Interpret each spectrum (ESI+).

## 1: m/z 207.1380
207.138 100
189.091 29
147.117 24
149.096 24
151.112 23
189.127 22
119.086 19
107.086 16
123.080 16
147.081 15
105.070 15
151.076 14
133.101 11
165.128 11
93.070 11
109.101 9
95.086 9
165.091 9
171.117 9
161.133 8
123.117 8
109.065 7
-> Ion formula C13H19O2+; adduct and structure open. Retention time: 8.3 min.
Peak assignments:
207.138 = C13H19O2+ (precursor)
189.127 = C13H17O+ loss of H2O
171.117 = C13H15+ loss of 2 H2O
165.128 = C11H17O+ loss of C2H2O
165.091 = C10H13O2+ loss of C3H6
161.133 = C12H17+ loss of CH2O2
151.112 = C10H15O+ loss of C3H4O
151.076 = C9H11O2+ loss of C4H8
149.096 = C10H13O+ loss of C3H6O
147.117 = C11H15+ loss of C2H4O2
147.081 = C10H11O+ loss of C3H8O
123.117 = C9H15+ loss of C4H4O2
123.080 = C8H11O+ loss of C5H8O
119.086 = C9H11+ loss of C4H8O2
109.101 = C8H13+ loss of C5H6O2
109.065 = C7H9O+ loss of C6H10O
107.086 = C8H11+
105.070 = C8H9+
95.086 = C7H11+
93.070 = C7H9+

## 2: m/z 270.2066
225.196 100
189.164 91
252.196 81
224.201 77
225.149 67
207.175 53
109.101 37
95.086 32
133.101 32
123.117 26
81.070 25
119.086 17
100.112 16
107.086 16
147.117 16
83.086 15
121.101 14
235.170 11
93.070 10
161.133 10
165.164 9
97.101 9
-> Ion formula C15H28NO3+; adduct and structure open. Retention time: 8.4 min.
Peak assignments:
252.196 = C15H26NO2+ loss of H2O
235.170 = C15H23O2+ loss of H2O + NH3
225.149 = C13H21O3+ loss of C2H7N
224.201 = C14H26NO+ loss of CH2O2
207.175 = C14H23O+ loss of CH5NO2
189.164 = C14H21+ loss of CH7NO3
165.164 = C12H21+
161.133 = C12H17+
147.117 = C11H15+
123.117 = C9H15+
119.086 = C9H11+
109.101 = C8H13+
107.086 = C8H11+
100.112 = C6H14N+
97.101 = C7H13+
95.086 = C7H11+
93.070 = C7H9+
83.086 = C6H11+
81.070 = C6H9+

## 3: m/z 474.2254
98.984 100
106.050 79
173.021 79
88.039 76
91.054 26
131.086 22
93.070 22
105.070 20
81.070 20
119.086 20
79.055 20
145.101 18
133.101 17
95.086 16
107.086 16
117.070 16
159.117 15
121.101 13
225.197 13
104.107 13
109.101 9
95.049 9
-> Low-mass fragments fit 131.086 C10H11+, 119.086 C9H11+, 117.070 C9H9+, 109.101 C8H13+, 107.086 C8H11+, 106.050 C3H8NO3+, 105.070 C8H9+, 104.107 C5H14NO+, 95.086 C7H11+, 95.049 C6H7O+, 93.070 C7H9+, 91.054 C7H7+, 88.039 C3H6NO2+, 81.070 C6H9+, 79.055 C6H7+. Formula candidates: C22H37NO8P+ (97% of fragment height). Retention time: 8.4 min.

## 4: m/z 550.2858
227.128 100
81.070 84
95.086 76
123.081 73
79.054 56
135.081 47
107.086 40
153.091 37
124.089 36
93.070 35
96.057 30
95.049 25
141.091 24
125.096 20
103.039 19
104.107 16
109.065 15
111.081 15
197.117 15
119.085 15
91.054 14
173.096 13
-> Tentative composition C25H44NO12+. Retention time: 8.6 min.
Peak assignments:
227.128 = C12H19O4+
197.117 = C11H17O3+
173.096 = C12H13O+
153.091 = C9H13O2+
141.091 = C8H13O2+
135.081 = C9H11O+
125.096 = C8H13O+
123.081 = C8H11O+
119.085 = C9H11+
111.081 = C7H11O+
109.065 = C7H9O+
107.086 = C8H11+
104.107 = C5H14NO+
103.039 = C4H7O3+
95.086 = C7H11+
95.049 = C6H7O+
93.070 = C7H9+
91.054 = C7H7+
81.070 = C6H9+
79.054 = C6H7+

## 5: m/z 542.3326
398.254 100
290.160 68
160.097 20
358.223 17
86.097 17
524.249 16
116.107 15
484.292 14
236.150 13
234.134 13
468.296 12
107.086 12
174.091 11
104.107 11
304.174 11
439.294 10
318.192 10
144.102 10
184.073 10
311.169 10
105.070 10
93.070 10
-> Tentative composition C28H48NO9+. Retention time: 8.9 min.
Peak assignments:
484.292 = C25H42NO8+ loss of C3H6O
468.296 = C25H42NO7+ loss of C3H6O2
439.294 = C24H41NO6+•
398.254 = C21H36NO6+
358.223 = C18H32NO6+
318.192 = C15H28NO6+
290.160 = C13H24NO6+
236.150 = C10H22NO5+
234.134 = C10H20NO5+
184.073 = C9H12O4+•
174.091 = C11H12NO+
160.097 = C7H14NO3+
144.102 = C7H14NO2+
116.107 = C6H14NO+
107.086 = C8H11+
105.070 = C8H9+
104.107 = C5H14NO+
93.070 = C7H9+
86.097 = C5H12N+

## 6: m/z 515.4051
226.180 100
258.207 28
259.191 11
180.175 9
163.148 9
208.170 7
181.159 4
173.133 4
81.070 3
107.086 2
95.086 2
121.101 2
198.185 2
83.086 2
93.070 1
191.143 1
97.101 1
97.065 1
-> Tentative composition C28H55N2O6+. Retention time: 9.0 min.
Candidates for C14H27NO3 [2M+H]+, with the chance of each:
COC(=O)CCCCCCCCCCCC(N)=O (in silico) 0.12
14-amino-14-oxotetradecanoic acid, NC(=O)CCCCCCCCCCCCC(=O)O (in silico) 0.05
something else 0.83
Peak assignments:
259.191 = C14H27O4+
258.207 = C14H28NO3+
226.180 = C13H24NO2+
208.170 = C13H22NO+
181.159 = C12H21O+
180.175 = C12H22N+
163.148 = C12H19+

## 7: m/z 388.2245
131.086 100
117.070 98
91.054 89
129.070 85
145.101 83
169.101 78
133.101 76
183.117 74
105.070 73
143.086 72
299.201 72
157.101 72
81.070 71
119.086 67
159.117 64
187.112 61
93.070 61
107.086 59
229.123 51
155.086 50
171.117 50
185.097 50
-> Low-mass fragments fit 171.117 C13H15+, 169.101 C13H13+, 159.117 C12H15+, 157.101 C12H13+, 155.086 C12H11+, 143.086 C11H11+, 131.086 C10H11+, 129.070 C10H9+, 119.086 C9H11+, 117.070 C9H9+, 107.086 C8H11+, 105.070 C8H9+, 93.070 C7H9+, 91.054 C7H7+, 81.070 C6H9+. Retention time: 9.3 min.

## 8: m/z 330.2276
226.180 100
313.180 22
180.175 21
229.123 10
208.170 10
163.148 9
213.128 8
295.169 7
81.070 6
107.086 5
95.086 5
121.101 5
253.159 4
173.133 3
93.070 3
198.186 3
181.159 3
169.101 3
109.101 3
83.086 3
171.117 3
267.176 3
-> Ion C17H32NO5+, likely [M+H]+ of C17H31NO5; structure open. Retention time: 9.4 min.
Peak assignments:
226.180 = C13H24NO2+
213.128 = C15H17O+
208.170 = C13H22NO+
180.175 = C12H22N+
163.148 = C12H19+
107.086 = C8H11+
95.086 = C7H11+
81.070 = C6H9+

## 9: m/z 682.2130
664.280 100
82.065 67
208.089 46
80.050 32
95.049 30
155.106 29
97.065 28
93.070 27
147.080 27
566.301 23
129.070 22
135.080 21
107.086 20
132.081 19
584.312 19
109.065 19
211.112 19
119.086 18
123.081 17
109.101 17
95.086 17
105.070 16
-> Low-mass fragments fit 155.106 C9H15O2+, 135.080 C9H11O+, 132.081 C9H10N+, 129.070 C10H9+, 123.081 C8H11O+, 119.086 C9H11+, 109.101 C8H13+, 109.065 C7H9O+, 107.086 C8H11+, 105.070 C8H9+, 97.065 C6H9O+, 95.086 C7H11+, 95.049 C6H7O+, 93.070 C7H9+, 82.065 C5H8N+, 80.050 C5H6N+. Retention time: 9.5 min.

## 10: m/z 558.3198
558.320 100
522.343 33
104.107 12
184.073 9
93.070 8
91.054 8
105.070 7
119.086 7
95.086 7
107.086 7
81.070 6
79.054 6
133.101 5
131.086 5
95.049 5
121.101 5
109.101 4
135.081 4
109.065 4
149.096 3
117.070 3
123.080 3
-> Neutral losses: HCl to 522.343. Low-mass fragments fit 149.096 C10H13O+, 135.081 C9H11O+, 131.086 C10H11+, 123.080 C8H11O+, 119.086 C9H11+, 117.070 C9H9+, 109.101 C8H13+, 109.065 C7H9O+, 107.086 C8H11+, 105.070 C8H9+, 104.107 C5H14NO+, 95.086 C7H11+, 95.049 C6H7O+, 93.070 C7H9+, 91.054 C7H7+, 81.070 C6H9+, 79.054 C6H7+. Retention time: 9.7 min.

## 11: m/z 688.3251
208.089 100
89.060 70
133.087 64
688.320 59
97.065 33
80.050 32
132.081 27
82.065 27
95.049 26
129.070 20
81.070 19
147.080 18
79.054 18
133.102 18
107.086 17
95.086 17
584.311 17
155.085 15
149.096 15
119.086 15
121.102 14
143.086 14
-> Low-mass fragments fit 155.085 C12H11+, 149.096 C10H13O+, 143.086 C11H11+, 132.081 C9H10N+, 129.070 C10H9+, 119.086 C9H11+, 107.086 C8H11+, 97.065 C6H9O+, 95.086 C7H11+, 95.049 C6H7O+, 89.060 C4H9O2+, 82.065 C5H8N+, 81.070 C6H9+, 80.050 C5H6N+, 79.054 C6H7+. Retention time: 9.7 min.

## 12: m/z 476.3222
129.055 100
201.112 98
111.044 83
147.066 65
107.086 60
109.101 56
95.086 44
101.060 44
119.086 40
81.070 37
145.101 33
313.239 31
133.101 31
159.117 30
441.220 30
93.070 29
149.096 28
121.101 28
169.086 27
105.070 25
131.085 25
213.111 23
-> [M+NH4]+ of C24H42O8; a weak lead is 6-[12-(5-carboxypentanoyloxy)dodecoxy]-6-oxohexanoic acid, O=C(O)CCCCC(=O)OCCCCCCCCCCCCOC(=O)CCCCC(=O)O or something close to it. Retention time: 10.4 min.
Peak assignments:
201.112 = C10H17O4+
169.086 = C9H13O3+
159.117 = C12H15+
149.096 = C10H13O+
147.066 = C6H11O4+
131.085 = C10H11+
129.055 = C6H9O3+
119.086 = C9H11+
111.044 = C6H7O2+
109.101 = C8H13+
107.086 = C8H11+
105.070 = C8H9+
101.060 = C5H9O2+
95.086 = C7H11+
93.070 = C7H9+
81.070 = C6H9+

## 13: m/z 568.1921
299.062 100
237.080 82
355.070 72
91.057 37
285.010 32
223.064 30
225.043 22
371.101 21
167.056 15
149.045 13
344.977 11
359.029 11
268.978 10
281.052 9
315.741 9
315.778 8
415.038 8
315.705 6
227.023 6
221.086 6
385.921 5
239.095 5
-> Likely siloxane background ion. Retention time: 11.6 min.

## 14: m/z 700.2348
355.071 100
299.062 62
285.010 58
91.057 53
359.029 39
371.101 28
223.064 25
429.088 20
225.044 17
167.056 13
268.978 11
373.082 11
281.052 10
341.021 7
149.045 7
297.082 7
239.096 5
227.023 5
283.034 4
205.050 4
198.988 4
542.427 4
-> Likely siloxane background ion. Retention time: 12.0 min.

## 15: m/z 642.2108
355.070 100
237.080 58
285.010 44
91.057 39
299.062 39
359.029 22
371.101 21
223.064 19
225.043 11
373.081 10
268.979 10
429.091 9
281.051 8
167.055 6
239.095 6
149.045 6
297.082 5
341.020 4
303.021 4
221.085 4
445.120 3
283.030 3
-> Likely siloxane background ion. Retention time: 12.2 min.

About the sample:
Source given for the study: Ocean Environmental Samples
Instrument: Q Exactive
Study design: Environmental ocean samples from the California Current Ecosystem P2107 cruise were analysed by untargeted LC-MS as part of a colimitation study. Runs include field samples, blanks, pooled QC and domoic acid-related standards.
Method: Q Exactive
Project: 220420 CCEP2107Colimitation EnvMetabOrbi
